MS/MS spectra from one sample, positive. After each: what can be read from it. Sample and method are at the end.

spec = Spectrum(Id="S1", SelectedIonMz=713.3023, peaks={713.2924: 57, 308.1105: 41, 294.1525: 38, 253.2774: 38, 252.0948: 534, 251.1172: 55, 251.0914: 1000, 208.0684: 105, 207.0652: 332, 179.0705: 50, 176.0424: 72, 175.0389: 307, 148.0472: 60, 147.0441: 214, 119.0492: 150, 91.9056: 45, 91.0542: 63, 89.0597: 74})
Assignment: By mass alone: 91.0542 C7H7+, 89.0597 C4H9O2+. Observed at 187 s.

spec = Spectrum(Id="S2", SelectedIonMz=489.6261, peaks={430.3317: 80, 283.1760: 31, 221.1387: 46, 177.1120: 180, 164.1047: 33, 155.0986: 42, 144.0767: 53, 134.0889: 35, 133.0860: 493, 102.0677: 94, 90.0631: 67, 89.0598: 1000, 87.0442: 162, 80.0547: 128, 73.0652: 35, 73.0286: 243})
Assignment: By mass alone: 144.0767 C5H10N3O2+, 133.0860 C6H13O3+, 89.0598 C4H9O2+, 87.0442 C4H7O2+, 73.0286 C3H5O2+. Observed at 187 s.

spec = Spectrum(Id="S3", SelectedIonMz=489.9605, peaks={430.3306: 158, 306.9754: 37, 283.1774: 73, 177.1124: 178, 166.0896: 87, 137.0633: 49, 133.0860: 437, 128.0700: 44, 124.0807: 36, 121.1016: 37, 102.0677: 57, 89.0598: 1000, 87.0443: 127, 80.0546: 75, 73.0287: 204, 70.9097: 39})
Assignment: By mass alone: 133.0860 C6H13O3+, 89.0598 C4H9O2+, 87.0443 C4H7O2+, 73.0287 C3H5O2+. Observed at 187 s.

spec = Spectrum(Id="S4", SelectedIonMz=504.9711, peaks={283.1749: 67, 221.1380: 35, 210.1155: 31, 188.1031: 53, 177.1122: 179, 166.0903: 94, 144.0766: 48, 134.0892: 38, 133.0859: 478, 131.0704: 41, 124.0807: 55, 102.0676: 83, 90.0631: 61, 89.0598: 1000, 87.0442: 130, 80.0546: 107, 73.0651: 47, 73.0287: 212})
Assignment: By mass alone: 133.0859 C6H13O3+, 89.0598 C4H9O2+, 87.0442 C4H7O2+, 73.0287 C3H5O2+. Observed at 189 s.

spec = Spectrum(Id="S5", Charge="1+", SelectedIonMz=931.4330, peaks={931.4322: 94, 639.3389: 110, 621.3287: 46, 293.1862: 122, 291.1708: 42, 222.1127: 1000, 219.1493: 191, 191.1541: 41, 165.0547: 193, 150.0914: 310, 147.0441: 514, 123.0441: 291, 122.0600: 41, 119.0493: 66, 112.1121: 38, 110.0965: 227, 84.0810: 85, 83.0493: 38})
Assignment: By mass alone: 150.0914 C9H12NO+, 123.0441 C7H7O2+, 110.0965 C7H12N+, 84.0810 C5H10N+. Observed at 190 s.

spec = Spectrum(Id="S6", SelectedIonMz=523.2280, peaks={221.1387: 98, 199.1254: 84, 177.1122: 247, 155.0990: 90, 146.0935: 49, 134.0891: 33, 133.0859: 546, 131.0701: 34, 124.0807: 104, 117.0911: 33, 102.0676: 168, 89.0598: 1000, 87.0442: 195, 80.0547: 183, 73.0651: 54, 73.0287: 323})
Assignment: By mass alone: 133.0859 C6H13O3+, 89.0598 C4H9O2+, 87.0442 C4H7O2+, 73.0651 C4H9O+, 73.0287 C3H5O2+. Observed at 190 s.

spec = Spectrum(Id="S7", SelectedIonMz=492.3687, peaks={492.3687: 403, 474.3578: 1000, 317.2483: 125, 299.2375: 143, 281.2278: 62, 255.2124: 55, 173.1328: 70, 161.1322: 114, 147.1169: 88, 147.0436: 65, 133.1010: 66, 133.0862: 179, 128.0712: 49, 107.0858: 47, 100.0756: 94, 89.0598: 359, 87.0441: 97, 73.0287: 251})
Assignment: The ion is C29H50NO5+. This scan alone may not settle the call. Estimated probability 0.92. Observed at 191 s.
Peak assignments: 492.3687 C29H50NO5+ precursor; 474.3578 C29H48NO4+; 317.2483 C21H33O2+; 299.2375 C21H31O+; 173.1328 C13H17+; 161.1322 C12H17+; 147.1169 C11H15+; 147.0436 C9H7O2+; 133.1010 C10H13+; 128.0712 C6H10NO2+; 107.0858 C8H11+; 100.0756 C5H10NO+; 87.0441 C4H7O2+; 73.0287 C3H5O2+

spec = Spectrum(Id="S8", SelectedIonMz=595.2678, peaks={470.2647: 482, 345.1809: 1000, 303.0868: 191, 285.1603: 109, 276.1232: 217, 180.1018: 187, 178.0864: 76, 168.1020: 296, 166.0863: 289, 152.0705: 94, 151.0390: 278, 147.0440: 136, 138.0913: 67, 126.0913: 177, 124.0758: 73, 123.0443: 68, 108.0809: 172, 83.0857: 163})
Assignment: By mass alone: 152.0705 C8H10NO2+, 138.0913 C8H12NO+, 126.0913 C7H12NO+, 124.0758 C7H10NO+, 123.0443 C7H7O2+, 108.0809 C7H10N+, 83.0857 C6H11+. Observed at 192 s.

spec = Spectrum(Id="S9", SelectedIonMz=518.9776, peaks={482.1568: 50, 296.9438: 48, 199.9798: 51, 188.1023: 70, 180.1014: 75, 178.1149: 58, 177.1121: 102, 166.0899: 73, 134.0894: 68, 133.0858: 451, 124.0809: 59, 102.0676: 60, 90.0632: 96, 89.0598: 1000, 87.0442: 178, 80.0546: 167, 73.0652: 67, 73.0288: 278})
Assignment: By mass alone: 133.0858 C6H13O3+, 89.0598 C4H9O2+, 87.0442 C4H7O2+, 73.0652 C4H9O+, 73.0288 C3H5O2+. Observed at 192 s.

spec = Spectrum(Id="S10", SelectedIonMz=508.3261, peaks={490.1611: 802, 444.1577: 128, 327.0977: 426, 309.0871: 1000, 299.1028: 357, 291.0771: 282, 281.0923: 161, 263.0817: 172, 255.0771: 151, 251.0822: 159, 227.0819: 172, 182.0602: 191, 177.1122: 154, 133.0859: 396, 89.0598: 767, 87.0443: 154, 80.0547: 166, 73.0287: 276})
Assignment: By mass alone: 133.0859 C6H13O3+, 89.0598 C4H9O2+, 87.0443 C4H7O2+, 73.0287 C3H5O2+. Observed at 194 s.

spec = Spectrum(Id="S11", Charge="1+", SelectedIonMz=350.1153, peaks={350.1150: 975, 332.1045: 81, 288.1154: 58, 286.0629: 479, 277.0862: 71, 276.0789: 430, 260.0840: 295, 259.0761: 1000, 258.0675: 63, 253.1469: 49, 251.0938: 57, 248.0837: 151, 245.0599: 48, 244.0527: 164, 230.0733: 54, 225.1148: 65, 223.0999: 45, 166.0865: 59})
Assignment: Tentative formulas, best first: C17H21NO5P+ 0.88. If right, neutral C17H20NO5P, [M+H]+. Assuming C17H21NO5P+: fragment formulas: 332.1045 C17H19NO4P+, 286.0629 C15H13NO3P+, 276.0789 C14H15NO3P+, 245.0599 C17H9O2+, 166.0865 C9H12NO2+. Observed at 194 s.

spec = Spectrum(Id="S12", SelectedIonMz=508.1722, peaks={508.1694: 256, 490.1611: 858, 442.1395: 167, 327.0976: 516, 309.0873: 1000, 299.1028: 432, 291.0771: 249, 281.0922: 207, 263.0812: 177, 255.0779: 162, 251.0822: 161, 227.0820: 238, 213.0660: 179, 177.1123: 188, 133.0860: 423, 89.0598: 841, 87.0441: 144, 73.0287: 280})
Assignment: Ion C26H26N3O8+, likely [M+H]+ of C26H25N3O8; structure open. Estimated probability 0.88. Observed at 195 s.
Peak assignments: 508.1694 C26H26N3O8+ precursor; 490.1611 C26H24N3O7+; 442.1395 C25H20N3O5+; 327.0976 C17H15N2O5+; 309.0873 C17H13N2O4+; 299.1028 C16H15N2O4+; 291.0771 C17H11N2O3+; 281.0922 C16H13N2O3+; 263.0812 C16H11N2O2+; 251.0822 C15H11N2O2+; 227.0820 C13H11N2O2+; 213.0660 C12H9N2O2+; 177.1123 C8H17O4+; 133.0860 C6H13O3+; 89.0598 C4H9O2+; 87.0441 C4H7O2+; 73.0287 C3H5O2+

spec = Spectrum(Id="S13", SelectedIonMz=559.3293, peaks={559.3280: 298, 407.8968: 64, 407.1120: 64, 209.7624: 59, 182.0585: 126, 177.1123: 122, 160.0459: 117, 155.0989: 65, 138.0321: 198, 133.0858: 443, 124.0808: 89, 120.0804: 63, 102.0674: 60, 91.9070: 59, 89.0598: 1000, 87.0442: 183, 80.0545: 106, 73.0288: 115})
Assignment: By mass alone: 133.0858 C6H13O3+, 120.0804 C8H10N+, 89.0598 C4H9O2+, 87.0442 C4H7O2+, 73.0288 C3H5O2+. Observed at 195 s.

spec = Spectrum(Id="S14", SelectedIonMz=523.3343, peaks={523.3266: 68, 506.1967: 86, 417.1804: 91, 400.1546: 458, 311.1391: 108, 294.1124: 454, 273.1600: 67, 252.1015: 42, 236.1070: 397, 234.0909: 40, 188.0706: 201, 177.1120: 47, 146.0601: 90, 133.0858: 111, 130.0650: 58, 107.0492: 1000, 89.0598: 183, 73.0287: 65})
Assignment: By mass alone: 133.0858 C6H13O3+, 130.0650 C9H8N+, 107.0492 C7H7O+, 89.0598 C4H9O2+, 73.0287 C3H5O2+. Observed at 196 s.

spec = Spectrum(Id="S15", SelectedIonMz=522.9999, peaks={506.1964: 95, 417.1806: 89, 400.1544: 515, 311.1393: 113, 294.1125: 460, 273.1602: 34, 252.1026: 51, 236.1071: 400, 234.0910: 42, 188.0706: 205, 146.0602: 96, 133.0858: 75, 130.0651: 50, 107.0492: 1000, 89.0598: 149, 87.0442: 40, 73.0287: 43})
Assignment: By mass alone: 133.0858 C6H13O3+, 107.0492 C7H7O+, 89.0598 C4H9O2+. Observed at 197 s.

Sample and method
Organisms in the study include: Homo sapiens, Solanum lycopersicum
Acquired on: Q Exactive
Group: mixture percent fecal 1_fecal 2_tomato_serum: 50_50_0_0
Extract: 70/30 methanol/water, SPE
Material: mixture of extracts
Method: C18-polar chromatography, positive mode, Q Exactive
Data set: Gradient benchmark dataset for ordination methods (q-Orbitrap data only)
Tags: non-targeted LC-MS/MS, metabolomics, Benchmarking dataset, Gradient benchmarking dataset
